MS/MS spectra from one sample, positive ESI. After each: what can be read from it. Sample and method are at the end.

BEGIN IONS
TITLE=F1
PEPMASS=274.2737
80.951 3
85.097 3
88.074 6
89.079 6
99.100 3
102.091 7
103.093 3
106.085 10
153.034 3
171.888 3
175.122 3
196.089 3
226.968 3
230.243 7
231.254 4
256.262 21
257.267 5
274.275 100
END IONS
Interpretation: Composition C16H36NO2+; not identified further. Elutes at 6.5 min.

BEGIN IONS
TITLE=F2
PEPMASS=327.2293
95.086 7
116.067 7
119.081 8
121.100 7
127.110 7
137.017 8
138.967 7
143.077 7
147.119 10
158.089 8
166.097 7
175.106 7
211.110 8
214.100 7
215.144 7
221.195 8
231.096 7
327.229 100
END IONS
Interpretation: Tentative composition C20H32NaO2+. Elutes at 7.0 min.

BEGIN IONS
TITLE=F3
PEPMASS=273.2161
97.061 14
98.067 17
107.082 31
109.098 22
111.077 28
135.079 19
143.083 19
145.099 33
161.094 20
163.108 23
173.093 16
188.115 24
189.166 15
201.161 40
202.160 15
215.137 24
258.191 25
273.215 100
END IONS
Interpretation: No confident match or formula. Elutes at 7.2 min.

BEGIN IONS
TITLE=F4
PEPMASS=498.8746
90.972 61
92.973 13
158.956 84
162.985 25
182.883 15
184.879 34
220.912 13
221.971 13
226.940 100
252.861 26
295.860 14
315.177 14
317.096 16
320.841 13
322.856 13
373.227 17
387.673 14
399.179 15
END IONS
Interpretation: Likely inorganic or metal-containing ion. Estimated probability 0.65. Elutes at 8.6 min.

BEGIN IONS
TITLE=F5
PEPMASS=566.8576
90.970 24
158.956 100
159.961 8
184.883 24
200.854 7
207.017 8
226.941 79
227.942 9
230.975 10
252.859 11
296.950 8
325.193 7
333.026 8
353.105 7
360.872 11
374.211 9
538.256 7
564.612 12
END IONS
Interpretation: Likely inorganic or metal-containing ion. Estimated probability 0.65. Elutes at 8.6 min.

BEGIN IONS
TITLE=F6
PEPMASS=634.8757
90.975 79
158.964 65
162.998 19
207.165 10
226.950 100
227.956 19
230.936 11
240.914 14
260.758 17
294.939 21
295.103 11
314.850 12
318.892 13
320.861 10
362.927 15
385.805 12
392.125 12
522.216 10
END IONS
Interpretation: Likely inorganic or metal-containing ion. Estimated probability 0.65. Elutes at 8.7 min.

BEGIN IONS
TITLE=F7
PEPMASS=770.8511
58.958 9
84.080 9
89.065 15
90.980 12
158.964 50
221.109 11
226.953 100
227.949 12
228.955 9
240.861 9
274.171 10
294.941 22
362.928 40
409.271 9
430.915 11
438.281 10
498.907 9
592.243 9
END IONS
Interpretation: Unknown. Elutes at 8.7 min.

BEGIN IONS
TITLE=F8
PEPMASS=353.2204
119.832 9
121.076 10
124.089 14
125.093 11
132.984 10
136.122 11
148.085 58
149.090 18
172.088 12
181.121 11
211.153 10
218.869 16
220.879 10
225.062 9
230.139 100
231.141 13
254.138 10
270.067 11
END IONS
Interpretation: Unknown. Elutes at 8.8 min.

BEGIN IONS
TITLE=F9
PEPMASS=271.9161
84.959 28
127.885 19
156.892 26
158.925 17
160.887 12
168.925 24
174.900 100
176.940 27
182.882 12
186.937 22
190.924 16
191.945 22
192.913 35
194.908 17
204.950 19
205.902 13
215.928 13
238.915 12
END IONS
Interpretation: Likely inorganic or metal-containing ion. Estimated probability 0.65. Elutes at 9.1 min.

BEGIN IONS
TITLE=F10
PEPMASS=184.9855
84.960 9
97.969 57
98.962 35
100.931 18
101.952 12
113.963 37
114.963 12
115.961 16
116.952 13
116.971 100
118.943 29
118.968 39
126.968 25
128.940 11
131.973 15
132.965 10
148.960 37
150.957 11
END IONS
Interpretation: Likely inorganic or metal-containing ion. Estimated probability 0.80. Elutes at 9.2 min.

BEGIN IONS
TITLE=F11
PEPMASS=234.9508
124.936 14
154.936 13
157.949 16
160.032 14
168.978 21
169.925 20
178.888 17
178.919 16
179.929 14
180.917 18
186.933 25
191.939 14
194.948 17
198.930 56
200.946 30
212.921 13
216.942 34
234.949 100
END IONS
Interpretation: Likely inorganic or metal-containing ion. Estimated probability 0.65. Elutes at 9.6 min.

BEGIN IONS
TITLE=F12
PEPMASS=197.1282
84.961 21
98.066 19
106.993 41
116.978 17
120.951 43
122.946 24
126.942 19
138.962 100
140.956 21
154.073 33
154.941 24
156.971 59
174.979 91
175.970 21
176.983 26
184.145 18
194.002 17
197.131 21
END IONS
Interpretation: No annotation. Elutes at 9.7 min.

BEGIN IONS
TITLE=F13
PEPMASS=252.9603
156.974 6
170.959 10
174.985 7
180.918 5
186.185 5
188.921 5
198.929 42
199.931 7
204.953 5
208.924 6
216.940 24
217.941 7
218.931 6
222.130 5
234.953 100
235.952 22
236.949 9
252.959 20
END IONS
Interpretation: Likely inorganic or metal-containing ion. Estimated probability 0.80. Elutes at 9.7 min.

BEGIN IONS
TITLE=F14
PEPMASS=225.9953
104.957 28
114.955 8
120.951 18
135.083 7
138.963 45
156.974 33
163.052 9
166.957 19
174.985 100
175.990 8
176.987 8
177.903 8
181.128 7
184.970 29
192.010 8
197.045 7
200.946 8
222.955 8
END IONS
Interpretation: Likely inorganic or metal-containing ion. Estimated probability 0.65. Elutes at 9.8 min.

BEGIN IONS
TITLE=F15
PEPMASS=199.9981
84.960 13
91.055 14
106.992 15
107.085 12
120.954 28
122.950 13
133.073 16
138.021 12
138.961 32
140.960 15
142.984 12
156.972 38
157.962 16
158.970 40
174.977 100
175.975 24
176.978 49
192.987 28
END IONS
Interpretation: Likely inorganic or metal-containing ion. Estimated probability 0.65. Elutes at 10.1 min.

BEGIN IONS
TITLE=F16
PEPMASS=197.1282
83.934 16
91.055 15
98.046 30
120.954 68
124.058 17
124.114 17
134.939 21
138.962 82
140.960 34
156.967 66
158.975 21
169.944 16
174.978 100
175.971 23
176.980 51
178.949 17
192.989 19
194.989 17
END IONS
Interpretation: Not annotated. Elutes at 10.2 min.

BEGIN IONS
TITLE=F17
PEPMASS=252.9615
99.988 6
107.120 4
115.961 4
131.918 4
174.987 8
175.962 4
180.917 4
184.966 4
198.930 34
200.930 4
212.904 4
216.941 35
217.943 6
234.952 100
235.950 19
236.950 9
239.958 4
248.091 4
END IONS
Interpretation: Likely inorganic or metal-containing ion. Estimated probability 0.80. Elutes at 10.3 min.

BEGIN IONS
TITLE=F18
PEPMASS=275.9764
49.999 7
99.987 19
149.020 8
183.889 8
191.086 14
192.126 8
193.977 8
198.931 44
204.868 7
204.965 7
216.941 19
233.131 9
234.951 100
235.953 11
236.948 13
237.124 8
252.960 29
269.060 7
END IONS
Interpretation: Likely inorganic or metal-containing ion. Estimated probability 0.65. Elutes at 10.4 min.

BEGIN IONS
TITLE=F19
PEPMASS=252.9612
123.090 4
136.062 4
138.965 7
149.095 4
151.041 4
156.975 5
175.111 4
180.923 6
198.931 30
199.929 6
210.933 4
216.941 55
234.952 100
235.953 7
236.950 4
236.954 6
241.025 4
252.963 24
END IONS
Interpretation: Likely inorganic or metal-containing ion. Estimated probability 0.80. Elutes at 10.8 min.

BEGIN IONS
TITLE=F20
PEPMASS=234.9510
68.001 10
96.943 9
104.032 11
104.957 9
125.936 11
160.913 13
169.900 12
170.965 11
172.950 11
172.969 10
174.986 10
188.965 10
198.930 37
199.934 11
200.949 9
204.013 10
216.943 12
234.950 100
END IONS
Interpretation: Likely inorganic or metal-containing ion. Estimated probability 0.65. Elutes at 10.9 min.

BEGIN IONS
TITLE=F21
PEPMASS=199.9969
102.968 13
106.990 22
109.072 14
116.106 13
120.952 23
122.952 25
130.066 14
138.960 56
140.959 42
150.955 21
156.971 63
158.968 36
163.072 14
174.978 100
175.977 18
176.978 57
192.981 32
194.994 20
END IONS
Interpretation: Likely inorganic or metal-containing ion. Estimated probability 0.65. Elutes at 11.0 min.

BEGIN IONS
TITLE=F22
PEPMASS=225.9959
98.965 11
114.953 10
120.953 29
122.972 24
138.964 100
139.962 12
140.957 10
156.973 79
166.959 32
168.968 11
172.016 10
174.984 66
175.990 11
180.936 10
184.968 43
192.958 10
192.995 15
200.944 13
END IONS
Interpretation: Likely inorganic or metal-containing ion. Estimated probability 0.65. Elutes at 11.1 min.

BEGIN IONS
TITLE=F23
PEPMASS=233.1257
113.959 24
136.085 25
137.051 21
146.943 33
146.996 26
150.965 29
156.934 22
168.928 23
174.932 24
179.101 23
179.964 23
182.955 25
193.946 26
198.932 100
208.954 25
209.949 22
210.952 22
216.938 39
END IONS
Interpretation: Unassigned. Elutes at 11.1 min.

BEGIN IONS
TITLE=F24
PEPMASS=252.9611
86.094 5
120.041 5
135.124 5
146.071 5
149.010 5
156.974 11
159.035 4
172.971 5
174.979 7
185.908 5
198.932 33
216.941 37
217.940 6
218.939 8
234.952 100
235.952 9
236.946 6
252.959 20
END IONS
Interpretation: Likely inorganic or metal-containing ion. Estimated probability 0.65. Elutes at 11.3 min.

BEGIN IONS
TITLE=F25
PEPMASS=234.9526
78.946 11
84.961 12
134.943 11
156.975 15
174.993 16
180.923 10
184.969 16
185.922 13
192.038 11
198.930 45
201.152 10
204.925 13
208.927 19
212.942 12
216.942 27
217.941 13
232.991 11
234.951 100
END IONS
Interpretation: Likely inorganic or metal-containing ion. Estimated probability 0.65. Elutes at 11.5 min.

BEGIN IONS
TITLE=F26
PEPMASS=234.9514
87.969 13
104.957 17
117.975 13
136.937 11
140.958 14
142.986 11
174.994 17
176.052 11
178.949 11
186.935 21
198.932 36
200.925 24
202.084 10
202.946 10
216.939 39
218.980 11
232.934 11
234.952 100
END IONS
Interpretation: Likely inorganic or metal-containing ion. Estimated probability 0.65. Elutes at 12.1 min.

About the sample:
Mass spectrometer: maXis
Run type: blank
Method: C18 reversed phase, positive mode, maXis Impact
Dataset: Metabolome vs Metagenome Project
Repository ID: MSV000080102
